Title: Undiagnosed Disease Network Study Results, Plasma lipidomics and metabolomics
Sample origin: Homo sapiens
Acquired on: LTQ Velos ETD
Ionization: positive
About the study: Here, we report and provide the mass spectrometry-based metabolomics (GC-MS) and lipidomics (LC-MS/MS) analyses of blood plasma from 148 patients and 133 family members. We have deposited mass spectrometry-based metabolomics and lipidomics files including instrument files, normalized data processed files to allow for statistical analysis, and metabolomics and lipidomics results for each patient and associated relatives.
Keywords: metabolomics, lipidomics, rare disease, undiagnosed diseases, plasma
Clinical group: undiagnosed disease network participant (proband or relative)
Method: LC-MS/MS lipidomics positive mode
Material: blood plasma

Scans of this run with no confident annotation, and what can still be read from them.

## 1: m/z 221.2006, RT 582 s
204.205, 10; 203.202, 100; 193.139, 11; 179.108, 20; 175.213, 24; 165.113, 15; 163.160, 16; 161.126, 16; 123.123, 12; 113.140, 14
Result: Not annotated.

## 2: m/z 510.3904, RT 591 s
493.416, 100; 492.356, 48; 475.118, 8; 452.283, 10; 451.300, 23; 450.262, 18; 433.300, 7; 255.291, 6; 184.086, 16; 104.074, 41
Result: Ion formula probably C26H57NO6P+.

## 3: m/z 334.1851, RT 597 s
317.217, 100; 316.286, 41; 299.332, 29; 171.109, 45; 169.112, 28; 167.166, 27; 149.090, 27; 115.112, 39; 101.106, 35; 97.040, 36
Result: The ion is C15H28NO7+. This scan alone may not settle the call. Some main peaks are unassigned, so the spectrum may be mixed.

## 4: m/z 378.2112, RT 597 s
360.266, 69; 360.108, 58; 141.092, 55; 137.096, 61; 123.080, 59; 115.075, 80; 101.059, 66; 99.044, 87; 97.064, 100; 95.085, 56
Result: Ion formula probably C17H32NO8+. This spectrum alone may not be enough to confirm it. Confidence 0.65.
Assigned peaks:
95.085 = C7H11+
97.064 = C6H9O+
99.044 = C5H7O2+
101.059 = C5H9O2+
115.075 = C6H11O2+
123.080 = C8H11O+
137.096 = C9H13O+
141.092 = C8H13O2+

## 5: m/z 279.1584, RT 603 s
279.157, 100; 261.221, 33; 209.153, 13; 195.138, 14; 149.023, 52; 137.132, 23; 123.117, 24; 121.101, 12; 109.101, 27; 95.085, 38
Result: C16H23O4+; most likely C16H22O4 as [M+H]+. No structure assigned. Confidence 0.94.
Assigned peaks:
95.085 = C7H11+
109.101 = C8H13+
121.101 = C9H13+
123.117 = C9H15+
137.132 = C10H17+
149.023 = C8H5O3+
195.138 = C12H19O2+ loss of C4H4O2
209.153 = C13H21O2+ loss of C3H2O2
279.157 = C16H23O4+ (precursor)
Possible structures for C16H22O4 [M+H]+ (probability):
Dibutyl phthalate, CCCCOC(=O)c1ccccc1C(=O)OCCCC 30%
Diisobutyl phthalate, CC(C)COC(=O)c1ccccc1C(=O)OCC(C)C 10%
MEHP, CCCCC(CC)COC(=O)c1ccccc1C(=O)O 4%
none of these 56%

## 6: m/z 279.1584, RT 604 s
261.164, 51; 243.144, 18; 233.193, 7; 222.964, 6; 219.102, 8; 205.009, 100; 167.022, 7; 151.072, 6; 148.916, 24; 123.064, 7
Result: The ion is C16H23O4+. This scan alone may not settle the call. Some main peaks are unassigned, so the spectrum may be mixed.

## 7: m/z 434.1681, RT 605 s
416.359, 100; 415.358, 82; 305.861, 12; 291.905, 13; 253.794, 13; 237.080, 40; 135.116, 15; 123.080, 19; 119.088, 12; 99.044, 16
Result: Ion formula probably C22H26F2N3O2S+. This scan alone may not settle the call.

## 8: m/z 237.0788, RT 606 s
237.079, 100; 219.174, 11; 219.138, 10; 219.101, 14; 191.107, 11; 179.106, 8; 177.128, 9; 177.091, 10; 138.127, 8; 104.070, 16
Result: Unassigned.

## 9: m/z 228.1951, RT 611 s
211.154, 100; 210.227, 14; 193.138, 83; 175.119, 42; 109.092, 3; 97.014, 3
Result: Ion formula probably C13H26NO2+. This scan alone may not settle the call. Some main peaks are unassigned, so the spectrum may be mixed.

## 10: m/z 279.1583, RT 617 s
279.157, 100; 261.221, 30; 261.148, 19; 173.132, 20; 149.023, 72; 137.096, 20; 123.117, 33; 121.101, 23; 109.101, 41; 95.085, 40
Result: C16H23O4+; most likely C16H22O4 as [M+H]+. No structure assigned. Confidence 0.91.
Assigned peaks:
95.085 = C7H11+
109.101 = C8H13+
121.101 = C9H13+
123.117 = C9H15+
137.096 = C9H13O+
149.023 = C8H5O3+
173.132 = C13H17+
261.148 = C16H21O3+ loss of H2O
279.157 = C16H23O4+ (precursor)
Possible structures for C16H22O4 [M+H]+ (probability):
Dibutyl phthalate, CCCCOC(=O)c1ccccc1C(=O)OCCCC 20%
Diisobutyl phthalate, CC(C)COC(=O)c1ccccc1C(=O)OCC(C)C 11%
MEHP, CCCCC(CC)COC(=O)c1ccccc1C(=O)O 6%
Octyl hydrogen phthalate, CCCCCCCCOC(=O)c1ccccc1C(=O)O 4%
none of these 59%

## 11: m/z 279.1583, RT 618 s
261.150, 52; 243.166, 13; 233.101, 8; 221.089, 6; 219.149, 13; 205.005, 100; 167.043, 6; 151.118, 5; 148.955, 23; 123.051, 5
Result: Ion formula probably C16H23O4+. Some main peaks are unassigned, so the spectrum may be mixed.

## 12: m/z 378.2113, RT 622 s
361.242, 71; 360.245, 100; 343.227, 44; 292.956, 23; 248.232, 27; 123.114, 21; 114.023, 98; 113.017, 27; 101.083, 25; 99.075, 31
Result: Unassigned.

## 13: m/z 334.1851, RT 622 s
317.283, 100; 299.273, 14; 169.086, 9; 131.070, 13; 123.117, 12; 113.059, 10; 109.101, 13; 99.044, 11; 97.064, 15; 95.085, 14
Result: Ion formula probably C15H28NO7+. This scan alone may not settle the call.

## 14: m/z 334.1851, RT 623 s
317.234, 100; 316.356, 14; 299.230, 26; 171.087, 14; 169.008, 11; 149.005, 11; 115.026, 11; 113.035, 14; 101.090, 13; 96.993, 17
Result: By mass alone: 171.087 C6H11N4O2+, 113.035 C4H5N2O2+.

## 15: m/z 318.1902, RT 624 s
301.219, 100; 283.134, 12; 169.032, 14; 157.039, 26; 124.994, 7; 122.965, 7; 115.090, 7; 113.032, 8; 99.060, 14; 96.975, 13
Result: The ion is C15H28NO6+. This scan alone may not settle the call. Some main peaks are unassigned, so the spectrum may be mixed.

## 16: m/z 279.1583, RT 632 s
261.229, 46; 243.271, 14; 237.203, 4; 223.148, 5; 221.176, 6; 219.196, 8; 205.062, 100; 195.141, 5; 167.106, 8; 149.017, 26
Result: The ion is C16H23O4+. This scan alone may not settle the call. Some main peaks are unassigned, so the spectrum may be mixed.

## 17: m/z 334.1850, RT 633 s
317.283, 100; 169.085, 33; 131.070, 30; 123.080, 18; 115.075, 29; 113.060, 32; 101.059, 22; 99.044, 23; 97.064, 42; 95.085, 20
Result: Ion formula probably C15H28NO7+. This spectrum alone may not be enough to confirm it. Confidence 0.81.
Assigned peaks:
95.085 = C7H11+
97.064 = C6H9O+
99.044 = C5H7O2+
101.059 = C5H9O2+
113.060 = C6H9O2+
115.075 = C6H11O2+
123.080 = C8H11O+
131.070 = C6H11O3+
169.085 = C9H13O3+

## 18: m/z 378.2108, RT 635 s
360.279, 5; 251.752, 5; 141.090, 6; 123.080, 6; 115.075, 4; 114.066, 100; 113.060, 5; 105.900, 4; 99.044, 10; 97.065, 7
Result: Ion formula probably C17H32NO8+. This spectrum alone may not be enough to confirm it.

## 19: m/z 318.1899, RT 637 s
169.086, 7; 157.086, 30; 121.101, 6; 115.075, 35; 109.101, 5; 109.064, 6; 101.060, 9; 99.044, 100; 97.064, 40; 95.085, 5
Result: C15H28NO6+; most likely C15H24O6 as [M+NH4]+. No structure assigned. Confidence 0.87.
Assigned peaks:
95.085 = C7H11+
97.064 = C6H9O+
99.044 = C5H7O2+
101.060 = C5H9O2+
109.064 = C7H9O+
109.101 = C8H13+
115.075 = C6H11O2+
121.101 = C9H13+
157.086 = C8H13O3+
169.086 = C9H13O3+
Possible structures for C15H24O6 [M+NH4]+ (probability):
CC=COC1C(C2COC(C)(C)O2)OC2OC(C)(C)OC21 11%
none of these 89%

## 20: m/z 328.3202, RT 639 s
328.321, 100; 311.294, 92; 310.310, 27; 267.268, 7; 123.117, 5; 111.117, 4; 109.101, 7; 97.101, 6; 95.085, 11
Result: Likely NAE 18:0, CCCCCCCCCCCCCCCCCC(=O)NCCO or a close isomer (C20H41NO2, [M+H]+). Confidence 0.70.
Assigned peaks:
95.085 = C7H11+
97.101 = C7H13+
109.101 = C8H13+
111.117 = C8H15+
123.117 = C9H15+
267.268 = C18H35O+ loss of C2H7NO
310.310 = C20H40NO+ loss of H2O
311.294 = C20H39O2+ loss of NH3
328.321 = C20H42NO2+ (precursor)
Possible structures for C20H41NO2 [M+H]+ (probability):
NAE 18:0, CCCCCCCCCCCCCCCCCC(=O)NCCO 70%
none of these 30%

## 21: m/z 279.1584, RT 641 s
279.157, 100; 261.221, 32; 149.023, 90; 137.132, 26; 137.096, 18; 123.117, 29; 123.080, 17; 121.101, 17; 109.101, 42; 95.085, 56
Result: C16H23O4+; most likely C16H22O4 as [M+H]+. No structure assigned. Likely class: Benzene and substituted derivatives. Confidence 0.94.
Assigned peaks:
95.085 = C7H11+
109.101 = C8H13+
121.101 = C9H13+
123.080 = C8H11O+
123.117 = C9H15+
137.096 = C9H13O+
137.132 = C10H17+
149.023 = C8H5O3+
279.157 = C16H23O4+ (precursor)
Possible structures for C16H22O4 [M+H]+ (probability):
Dibutyl phthalate, CCCCOC(=O)c1ccccc1C(=O)OCCCC 30%
Diisobutyl phthalate, CC(C)COC(=O)c1ccccc1C(=O)OCC(C)C 10%
MEHP, CCCCC(CC)COC(=O)c1ccccc1C(=O)O 4%
none of these 56%

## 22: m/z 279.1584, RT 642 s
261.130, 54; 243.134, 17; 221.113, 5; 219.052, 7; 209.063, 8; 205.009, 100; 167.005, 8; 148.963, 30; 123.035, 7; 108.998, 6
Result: The ion is C16H23O4+. This scan alone may not settle the call. Some main peaks are unassigned, so the spectrum may be mixed.

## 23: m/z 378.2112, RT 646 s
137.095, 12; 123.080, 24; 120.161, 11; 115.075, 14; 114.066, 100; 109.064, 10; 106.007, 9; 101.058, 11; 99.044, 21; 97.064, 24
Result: By mass alone: 123.080 C8H11O+, 115.075 C6H11O2+, 114.066 C4H8N3O+, 99.044 C5H7O2+, 97.064 C6H9O+.

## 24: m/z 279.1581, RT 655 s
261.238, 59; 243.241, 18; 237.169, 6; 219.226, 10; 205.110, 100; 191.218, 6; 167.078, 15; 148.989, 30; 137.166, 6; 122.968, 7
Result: The ion is C16H23O4+. This scan alone may not settle the call. Some main peaks are unassigned, so the spectrum may be mixed.

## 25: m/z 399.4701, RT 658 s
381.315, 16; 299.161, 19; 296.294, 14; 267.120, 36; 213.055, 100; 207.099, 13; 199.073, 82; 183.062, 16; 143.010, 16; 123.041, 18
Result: Unknown.

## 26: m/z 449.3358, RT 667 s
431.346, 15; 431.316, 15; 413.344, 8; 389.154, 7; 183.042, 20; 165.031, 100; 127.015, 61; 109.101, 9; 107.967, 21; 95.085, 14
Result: Ion formula probably C26H45N2O4+. This scan alone may not settle the call.

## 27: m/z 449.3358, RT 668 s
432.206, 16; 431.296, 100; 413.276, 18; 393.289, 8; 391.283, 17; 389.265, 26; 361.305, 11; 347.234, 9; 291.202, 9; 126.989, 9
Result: Ion formula probably C26H45N2O4+. This scan alone may not settle the call. Some main peaks are unassigned, so the spectrum may be mixed.

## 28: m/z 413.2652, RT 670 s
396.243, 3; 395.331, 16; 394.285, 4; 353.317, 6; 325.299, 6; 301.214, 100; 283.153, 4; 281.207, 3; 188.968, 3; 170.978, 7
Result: Ion formula probably C24H38NaO4+. This scan alone may not settle the call. Confidence 0.69.
Assigned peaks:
301.214 = C18H30NaO2+

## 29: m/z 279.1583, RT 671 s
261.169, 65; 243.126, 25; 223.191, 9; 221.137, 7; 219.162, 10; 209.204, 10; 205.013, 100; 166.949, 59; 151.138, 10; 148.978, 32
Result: The ion is C16H23O4+. This scan alone may not settle the call. Some main peaks are unassigned, so the spectrum may be mixed.

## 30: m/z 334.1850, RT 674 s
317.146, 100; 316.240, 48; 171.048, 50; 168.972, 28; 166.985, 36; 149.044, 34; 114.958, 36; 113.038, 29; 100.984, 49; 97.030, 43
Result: Ion formula probably C15H28NO7+.

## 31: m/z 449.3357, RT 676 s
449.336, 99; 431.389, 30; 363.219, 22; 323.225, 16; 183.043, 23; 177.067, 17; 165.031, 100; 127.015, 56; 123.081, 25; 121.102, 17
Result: The ion is C26H45N2O4+. This scan alone may not settle the call.

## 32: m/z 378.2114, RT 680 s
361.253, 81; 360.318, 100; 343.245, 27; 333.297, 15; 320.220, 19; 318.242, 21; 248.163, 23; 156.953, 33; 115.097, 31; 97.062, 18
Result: By mass alone: 115.097 C4H11N4+.

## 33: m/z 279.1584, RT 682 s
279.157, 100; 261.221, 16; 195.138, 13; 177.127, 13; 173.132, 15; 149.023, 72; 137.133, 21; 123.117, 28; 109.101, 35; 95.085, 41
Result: C16H23O4+; most likely C16H22O4 as [M+H]+. No structure assigned. Confidence 0.94.
Assigned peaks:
95.085 = C7H11+
109.101 = C8H13+
123.117 = C9H15+
137.133 = C10H17+
149.023 = C8H5O3+
173.132 = C13H17+
177.127 = C12H17O+
195.138 = C12H19O2+ loss of C4H4O2
279.157 = C16H23O4+ (precursor)
Possible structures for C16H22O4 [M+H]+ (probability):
Dibutyl phthalate, CCCCOC(=O)c1ccccc1C(=O)OCCCC 30%
Diisobutyl phthalate, CC(C)COC(=O)c1ccccc1C(=O)OCC(C)C 10%
MEHP, CCCCC(CC)COC(=O)c1ccccc1C(=O)O 4%
none of these 56%

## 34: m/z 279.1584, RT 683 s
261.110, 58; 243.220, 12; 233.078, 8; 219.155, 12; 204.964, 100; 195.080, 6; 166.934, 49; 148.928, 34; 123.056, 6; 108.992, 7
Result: The ion is C16H23O4+. This scan alone may not settle the call. Some main peaks are unassigned, so the spectrum may be mixed.
